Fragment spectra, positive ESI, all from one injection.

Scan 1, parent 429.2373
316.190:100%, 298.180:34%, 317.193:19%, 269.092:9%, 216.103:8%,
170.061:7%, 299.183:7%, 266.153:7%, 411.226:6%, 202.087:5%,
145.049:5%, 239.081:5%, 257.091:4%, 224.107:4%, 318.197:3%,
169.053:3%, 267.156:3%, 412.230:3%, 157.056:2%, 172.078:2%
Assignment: C24H33N2O5+; most likely C24H32N2O5 as [M+H]+. No structure assigned. Retention time: 648 s.
Annotated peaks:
  145.049: C6H9O4+
  170.061: C11H8NO+
  202.087: C12H12NO2+
  216.103: C13H14NO2+
  239.081: C14H11N2O2+
  266.153: C18H20NO+
  269.092: C15H13N2O3+
  298.180: C19H24NO2+
  316.190: C19H26NO3+
  411.226: C24H31N2O4+
Structure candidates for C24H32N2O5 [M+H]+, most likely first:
  39% Virantmycin C, COCC(O)(CCC(C)=C(C)C)C1Cc2cc(C(=O)NC3=C(O)CCC3=O)ccc2N1
  21% Virantmycin B, COCC1(CCC(C)=C(C)C)Nc2ccc(C(=O)NC3=C(O)CCC3=O)cc2CC1O
  40% none of these

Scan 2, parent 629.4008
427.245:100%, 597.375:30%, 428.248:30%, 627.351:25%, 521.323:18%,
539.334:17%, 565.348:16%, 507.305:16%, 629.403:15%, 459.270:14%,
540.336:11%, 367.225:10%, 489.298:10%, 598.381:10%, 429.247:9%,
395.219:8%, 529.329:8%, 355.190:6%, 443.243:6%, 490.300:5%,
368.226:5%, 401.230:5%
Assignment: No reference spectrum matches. Candidate ion formulas, none certain: C32H57N2O10+, score 0.10. Mass differences fit CH4O to 597.375. Retention time: 655 s.

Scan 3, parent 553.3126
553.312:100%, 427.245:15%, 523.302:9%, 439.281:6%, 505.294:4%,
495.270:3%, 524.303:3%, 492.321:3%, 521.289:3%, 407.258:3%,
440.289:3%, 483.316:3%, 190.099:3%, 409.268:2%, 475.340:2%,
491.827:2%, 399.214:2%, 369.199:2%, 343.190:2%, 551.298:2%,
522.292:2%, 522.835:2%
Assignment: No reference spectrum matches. No formula scored well. Mass differences fit CH2O to 523.302, CH4O to 521.289, C6H10O4 to 407.258. Retention time: 661 s.

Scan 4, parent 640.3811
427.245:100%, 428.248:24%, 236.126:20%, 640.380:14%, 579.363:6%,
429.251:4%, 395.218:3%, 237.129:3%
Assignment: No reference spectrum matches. Candidate ion formulas, none certain: C37H54NO8+, score 0.20. Retention time: 664 s.

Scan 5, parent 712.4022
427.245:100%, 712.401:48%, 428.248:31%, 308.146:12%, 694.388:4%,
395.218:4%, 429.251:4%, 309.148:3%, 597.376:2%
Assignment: Tentatively Hygrolidin amide, CCC1OC(O)(C(C)C(O)C(C)C2OC(=O)C(C)=CC(C)=CC(C)C(O)C(C)CC(C)=CC=CC2OC)CC(OC(=O)C=CC(N)=O)C1C (C38H59NO10, [M+Na]+). Likely class: Macrolides and analogues. Retention time: 697 s.
Annotated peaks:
  395.218: C23H32NaO4+
  694.388: C38H57NNaO9+
  712.401: C38H59NNaO10+ precursor
Structure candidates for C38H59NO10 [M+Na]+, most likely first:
  65% Hygrolidin amide, CCC1OC(O)(C(C)C(O)C(C)C2OC(=O)C(C)=CC(C)=CC(C)C(O)C(C)CC(C)=CC=CC2OC)CC(OC(=O)C=CC(N)=O)C1C
  35% none of these

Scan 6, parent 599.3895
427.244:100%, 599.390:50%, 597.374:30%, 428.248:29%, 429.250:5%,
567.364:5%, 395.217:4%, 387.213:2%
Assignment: C34H56NaO7+; most likely C34H56O7 as [M+Na]+. No structure assigned. Retention time: 699 s.
Annotated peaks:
  395.217: C23H32NaO4+
  427.244: C24H36NaO5+
  567.364: C33H52NaO6+
  599.390: C34H56NaO7+ precursor
Structure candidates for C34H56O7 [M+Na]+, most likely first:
  23% Defumarylhygrolidin, CCC1OC(O)(C(C)C(O)C(C)C2OC(=O)C(C)=CC(C)=CC(C)C(O)C(C)CC(C)=CC=CC2OC)CCC1C
  77% none of these

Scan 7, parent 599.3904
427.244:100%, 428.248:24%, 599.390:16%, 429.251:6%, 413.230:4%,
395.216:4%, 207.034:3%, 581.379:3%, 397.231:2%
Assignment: C34H56NaO7+; most likely C34H56O7 as [M+Na]+. No structure assigned. Retention time: 763 s.
Annotated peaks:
  395.216: C23H32NaO4+
  413.230: C23H34NaO5+
  427.244: C24H36NaO5+
  599.390: C34H56NaO7+ precursor
Structure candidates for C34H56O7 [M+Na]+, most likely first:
  23% Defumarylhygrolidin, CCC1OC(O)(C(C)C(O)C(C)C2OC(=O)C(C)=CC(C)=CC(C)C(O)C(C)CC(C)=CC=CC2OC)CCC1C
  77% none of these

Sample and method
Organism or sample type: Streptomyces
MS platform: Bruker maXis ESI Quadrupole TOF
Sample: extract: methanol, solid phase extraction; medium: YPM agar; material: agar culture extract
